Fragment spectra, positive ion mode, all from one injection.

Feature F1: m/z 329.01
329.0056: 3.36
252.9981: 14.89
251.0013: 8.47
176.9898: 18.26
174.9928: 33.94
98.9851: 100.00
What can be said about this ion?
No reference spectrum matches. No confident formula. RT 6 s.

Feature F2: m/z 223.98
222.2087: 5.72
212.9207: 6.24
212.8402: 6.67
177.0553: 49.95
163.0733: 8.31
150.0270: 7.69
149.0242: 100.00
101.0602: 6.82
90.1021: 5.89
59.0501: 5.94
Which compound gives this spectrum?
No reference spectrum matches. No confident formula. RT 26 s.

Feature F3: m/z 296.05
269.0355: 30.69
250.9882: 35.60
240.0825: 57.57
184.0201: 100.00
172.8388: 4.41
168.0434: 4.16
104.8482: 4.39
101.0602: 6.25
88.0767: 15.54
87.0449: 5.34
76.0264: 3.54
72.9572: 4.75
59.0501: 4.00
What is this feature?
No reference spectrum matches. No confident formula. By mass alone: 88.0767 C4H10NO+, 87.0449 C4H7O2+. RT 60 s.

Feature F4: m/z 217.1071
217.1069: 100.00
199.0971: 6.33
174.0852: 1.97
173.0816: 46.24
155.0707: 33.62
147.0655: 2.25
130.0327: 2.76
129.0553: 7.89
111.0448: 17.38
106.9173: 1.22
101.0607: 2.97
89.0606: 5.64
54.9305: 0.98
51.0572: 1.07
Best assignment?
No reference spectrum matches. No confident formula. By mass alone: 129.0553 C6H9O3+, 111.0448 C6H7O2+, 101.0607 C5H9O2+, 89.0606 C4H9O2+. RT 62 s.

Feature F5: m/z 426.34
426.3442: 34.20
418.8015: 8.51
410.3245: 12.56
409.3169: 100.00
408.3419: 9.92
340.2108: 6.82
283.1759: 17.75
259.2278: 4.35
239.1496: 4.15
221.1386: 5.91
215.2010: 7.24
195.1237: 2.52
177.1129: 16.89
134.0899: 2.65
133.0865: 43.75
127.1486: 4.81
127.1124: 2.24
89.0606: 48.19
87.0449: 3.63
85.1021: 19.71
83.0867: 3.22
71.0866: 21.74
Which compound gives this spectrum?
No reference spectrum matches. No confident formula. By mass alone: 133.0865 C6H13O3+, 89.0606 C4H9O2+, 85.1021 C6H13+, 71.0866 C5H11+. Possible markers: 133.0865 (polyethylene glycol unit), 89.0606 (polyethylene glycol unit). RT 77 s.

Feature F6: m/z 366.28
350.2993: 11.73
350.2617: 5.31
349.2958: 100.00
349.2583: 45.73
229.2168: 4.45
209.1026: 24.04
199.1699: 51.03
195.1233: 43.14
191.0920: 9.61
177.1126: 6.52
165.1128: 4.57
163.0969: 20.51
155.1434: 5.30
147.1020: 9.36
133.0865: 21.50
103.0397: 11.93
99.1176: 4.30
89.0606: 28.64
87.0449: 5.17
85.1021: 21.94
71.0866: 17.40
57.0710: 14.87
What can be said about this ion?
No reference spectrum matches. No confident formula. By mass alone: 103.0397 C4H7O3+, 89.0606 C4H9O2+, 87.0449 C4H7O2+, 85.1021 C6H13+, 71.0866 C5H11+. Possible markers: 89.0606 (polyethylene glycol unit). RT 80 s.

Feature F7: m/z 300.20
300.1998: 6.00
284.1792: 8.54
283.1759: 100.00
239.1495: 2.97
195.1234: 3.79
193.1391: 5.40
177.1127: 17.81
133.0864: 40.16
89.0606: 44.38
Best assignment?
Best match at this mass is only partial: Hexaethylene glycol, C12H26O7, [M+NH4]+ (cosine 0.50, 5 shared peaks). No confident formula. By mass alone: 89.0606 C4H9O2+. Possible markers: 89.0606 (polyethylene glycol unit). RT 90 s.

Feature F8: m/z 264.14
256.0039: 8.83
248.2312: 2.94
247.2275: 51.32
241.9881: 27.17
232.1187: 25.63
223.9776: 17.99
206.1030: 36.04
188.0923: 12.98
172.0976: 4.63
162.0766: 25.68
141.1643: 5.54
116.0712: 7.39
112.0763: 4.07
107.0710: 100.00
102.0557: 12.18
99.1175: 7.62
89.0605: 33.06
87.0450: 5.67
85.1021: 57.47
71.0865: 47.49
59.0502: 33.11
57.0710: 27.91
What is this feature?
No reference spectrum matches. No confident formula. By mass alone: 116.0712 C5H10NO2+, 107.0710 C4H11O3+, 102.0557 C4H8NO2+, 99.1175 C7H15+, 89.0605 C4H9O2+, 87.0450 C4H7O2+, 85.1021 C6H13+, 71.0865 C5H11+, 59.0502 C3H7O+, 57.0710 C4H9+. Possible markers: 89.0605 (polyethylene glycol unit). RT 91 s.

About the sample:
Organism or sample type: Avena barbata
Acquired on: Q Exactive
Preparation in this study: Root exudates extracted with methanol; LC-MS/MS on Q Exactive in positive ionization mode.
Time: 9 weeks
Setting: hydroponic culture
Extract: methanol
Method: positive mode, MS/MS, Q Exactive
Material: root exudate
Dataset: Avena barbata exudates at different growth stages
